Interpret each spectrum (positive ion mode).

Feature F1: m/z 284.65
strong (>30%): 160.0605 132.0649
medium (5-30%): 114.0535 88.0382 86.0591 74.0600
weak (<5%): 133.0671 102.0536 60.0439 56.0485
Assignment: Small ions: 74.0600 C3H8NO+. No confident formula. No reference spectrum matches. tR 303 s.

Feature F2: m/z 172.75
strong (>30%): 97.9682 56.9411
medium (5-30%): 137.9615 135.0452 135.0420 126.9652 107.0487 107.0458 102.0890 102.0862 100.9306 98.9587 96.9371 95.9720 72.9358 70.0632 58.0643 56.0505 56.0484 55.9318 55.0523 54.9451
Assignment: Reads as inorganic or metal-containing ion. This scan alone may not settle the call. (p = 0.78). tR 304 s.

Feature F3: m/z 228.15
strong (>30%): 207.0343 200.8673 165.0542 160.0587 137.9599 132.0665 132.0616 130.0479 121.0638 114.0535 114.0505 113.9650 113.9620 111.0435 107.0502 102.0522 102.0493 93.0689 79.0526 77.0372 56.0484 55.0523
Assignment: No confident formula. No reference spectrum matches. tR 304 s.

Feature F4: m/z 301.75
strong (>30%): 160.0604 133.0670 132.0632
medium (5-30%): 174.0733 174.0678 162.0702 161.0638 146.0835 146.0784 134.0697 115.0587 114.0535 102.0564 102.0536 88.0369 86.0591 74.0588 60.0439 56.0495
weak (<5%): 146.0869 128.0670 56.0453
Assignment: Small ions: 56.0495 C3H6N+. No confident formula. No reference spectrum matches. tR 304 s.

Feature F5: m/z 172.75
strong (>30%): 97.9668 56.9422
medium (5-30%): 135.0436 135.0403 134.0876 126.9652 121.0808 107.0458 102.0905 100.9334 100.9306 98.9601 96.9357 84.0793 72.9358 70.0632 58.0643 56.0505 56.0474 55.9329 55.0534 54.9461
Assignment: Reads as inorganic or metal-containing ion. This scan alone may not settle the call. (p = 0.78). tR 305 s.

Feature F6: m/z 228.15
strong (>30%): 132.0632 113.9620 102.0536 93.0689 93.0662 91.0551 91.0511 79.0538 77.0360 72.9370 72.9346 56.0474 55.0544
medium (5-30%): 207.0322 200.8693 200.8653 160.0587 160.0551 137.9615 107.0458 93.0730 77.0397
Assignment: Small ions: 79.0538 C6H7+, 55.0544 C4H7+. No confident formula. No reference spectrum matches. tR 305 s.

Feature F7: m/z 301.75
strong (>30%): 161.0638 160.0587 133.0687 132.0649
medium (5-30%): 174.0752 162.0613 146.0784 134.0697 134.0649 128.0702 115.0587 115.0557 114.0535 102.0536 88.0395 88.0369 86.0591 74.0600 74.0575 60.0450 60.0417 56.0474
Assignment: Small ions: 88.0395 C3H6NO2+, 74.0600 C3H8NO+. No confident formula. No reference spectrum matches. tR 305 s.

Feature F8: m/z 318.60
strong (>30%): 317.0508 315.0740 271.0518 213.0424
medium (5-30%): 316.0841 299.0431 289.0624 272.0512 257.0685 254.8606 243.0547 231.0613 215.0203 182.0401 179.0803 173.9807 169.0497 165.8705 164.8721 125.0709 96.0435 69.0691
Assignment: No confident formula. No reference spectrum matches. tR 305 s.

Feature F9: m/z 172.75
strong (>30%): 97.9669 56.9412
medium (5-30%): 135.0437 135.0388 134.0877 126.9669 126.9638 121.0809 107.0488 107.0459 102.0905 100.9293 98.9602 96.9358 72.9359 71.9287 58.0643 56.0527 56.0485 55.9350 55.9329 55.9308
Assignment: Reads as inorganic or metal-containing ion. This scan alone may not settle the call. (p = 0.78). tR 305 s.

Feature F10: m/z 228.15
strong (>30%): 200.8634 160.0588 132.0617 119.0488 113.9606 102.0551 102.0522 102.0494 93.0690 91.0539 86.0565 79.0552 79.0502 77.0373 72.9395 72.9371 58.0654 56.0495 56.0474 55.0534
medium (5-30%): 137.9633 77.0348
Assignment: Small ions: 91.0539 C7H7+, 58.0654 C3H8N+, 56.0495 C3H6N+. Commonly read as 91.0539 (benzyl or tropylium), though other structures fit. No confident formula. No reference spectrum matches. tR 305 s.

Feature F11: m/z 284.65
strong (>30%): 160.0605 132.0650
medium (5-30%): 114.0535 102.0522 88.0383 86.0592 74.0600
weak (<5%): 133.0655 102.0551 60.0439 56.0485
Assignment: Small ions: 74.0600 C3H8NO+. No confident formula. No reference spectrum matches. tR 305 s.

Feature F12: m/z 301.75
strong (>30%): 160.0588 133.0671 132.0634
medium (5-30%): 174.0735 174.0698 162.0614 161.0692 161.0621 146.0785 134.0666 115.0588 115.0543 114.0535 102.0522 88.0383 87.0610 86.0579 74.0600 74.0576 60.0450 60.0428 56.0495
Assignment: Small ions: 74.0600 C3H8NO+, 56.0495 C3H6N+. No confident formula. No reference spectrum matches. tR 306 s.

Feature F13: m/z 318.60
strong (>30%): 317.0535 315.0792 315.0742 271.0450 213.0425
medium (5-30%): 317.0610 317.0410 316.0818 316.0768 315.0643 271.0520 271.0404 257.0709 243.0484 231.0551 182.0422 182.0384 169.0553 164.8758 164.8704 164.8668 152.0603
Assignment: No confident formula. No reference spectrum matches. tR 306 s.

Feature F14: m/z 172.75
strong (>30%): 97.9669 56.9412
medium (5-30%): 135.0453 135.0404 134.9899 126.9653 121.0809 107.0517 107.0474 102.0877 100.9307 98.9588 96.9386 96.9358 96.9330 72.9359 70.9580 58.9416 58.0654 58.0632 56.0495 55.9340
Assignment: Reads as inorganic or metal-containing ion. This scan alone may not settle the call. (p = 0.78). tR 306 s.

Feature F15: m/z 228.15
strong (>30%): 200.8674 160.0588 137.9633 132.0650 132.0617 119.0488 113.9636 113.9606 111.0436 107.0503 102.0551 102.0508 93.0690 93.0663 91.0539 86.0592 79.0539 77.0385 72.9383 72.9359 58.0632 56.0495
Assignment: Small ions: 91.0539 C7H7+, 79.0539 C6H7+, 77.0385 C6H5+, 56.0495 C3H6N+. Commonly read as 91.0539 (benzyl or tropylium), though other structures fit. No confident formula. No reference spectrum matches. tR 306 s.

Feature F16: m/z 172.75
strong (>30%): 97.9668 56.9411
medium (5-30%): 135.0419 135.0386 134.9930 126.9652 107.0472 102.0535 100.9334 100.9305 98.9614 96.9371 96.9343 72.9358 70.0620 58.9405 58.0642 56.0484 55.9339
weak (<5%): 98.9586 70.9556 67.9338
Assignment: Reads as inorganic or metal-containing ion. This scan alone may not settle the call. (p = 0.78). tR 307 s.

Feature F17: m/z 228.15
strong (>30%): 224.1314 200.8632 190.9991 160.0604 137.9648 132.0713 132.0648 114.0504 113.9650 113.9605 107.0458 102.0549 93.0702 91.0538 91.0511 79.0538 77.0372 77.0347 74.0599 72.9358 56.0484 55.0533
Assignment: Small ions: 93.0702 C7H9+, 79.0538 C6H7+. No confident formula. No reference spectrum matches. tR 307 s.

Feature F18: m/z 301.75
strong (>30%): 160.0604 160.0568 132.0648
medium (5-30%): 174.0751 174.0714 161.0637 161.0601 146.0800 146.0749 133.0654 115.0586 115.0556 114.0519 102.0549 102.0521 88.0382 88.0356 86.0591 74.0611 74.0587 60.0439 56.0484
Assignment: No confident formula. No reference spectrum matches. tR 307 s.

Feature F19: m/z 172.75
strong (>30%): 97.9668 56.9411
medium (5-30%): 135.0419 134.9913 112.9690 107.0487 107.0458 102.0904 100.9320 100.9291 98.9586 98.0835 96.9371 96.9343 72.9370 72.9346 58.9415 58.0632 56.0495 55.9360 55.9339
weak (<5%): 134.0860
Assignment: Reads as inorganic or metal-containing ion. This scan alone may not settle the call. (p = 0.78). tR 307 s.

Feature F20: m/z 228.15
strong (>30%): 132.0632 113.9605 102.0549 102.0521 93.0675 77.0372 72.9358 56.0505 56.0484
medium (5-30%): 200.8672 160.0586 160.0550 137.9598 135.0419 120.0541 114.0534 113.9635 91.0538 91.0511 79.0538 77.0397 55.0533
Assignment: Small ions: 79.0538 C6H7+. No confident formula. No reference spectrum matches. tR 307 s.

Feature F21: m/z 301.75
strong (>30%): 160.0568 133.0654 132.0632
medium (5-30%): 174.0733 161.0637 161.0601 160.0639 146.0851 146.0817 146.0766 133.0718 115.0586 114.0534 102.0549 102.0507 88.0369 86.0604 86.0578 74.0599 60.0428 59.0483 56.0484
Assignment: Small ions: 86.0604 C4H8NO+, 74.0599 C3H8NO+. No confident formula. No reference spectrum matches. tR 308 s.

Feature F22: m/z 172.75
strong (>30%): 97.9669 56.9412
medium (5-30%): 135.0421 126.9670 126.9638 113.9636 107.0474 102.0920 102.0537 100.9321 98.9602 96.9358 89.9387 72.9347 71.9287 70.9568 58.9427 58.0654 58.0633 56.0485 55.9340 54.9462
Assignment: Reads as inorganic or metal-containing ion. This scan alone may not settle the call. (p = 0.78). tR 308 s.

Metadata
Source given for the study: Water
Material: drinking water passive sampler extract
Method: in-house method, reversed-phase LC-HRMS
MassIVE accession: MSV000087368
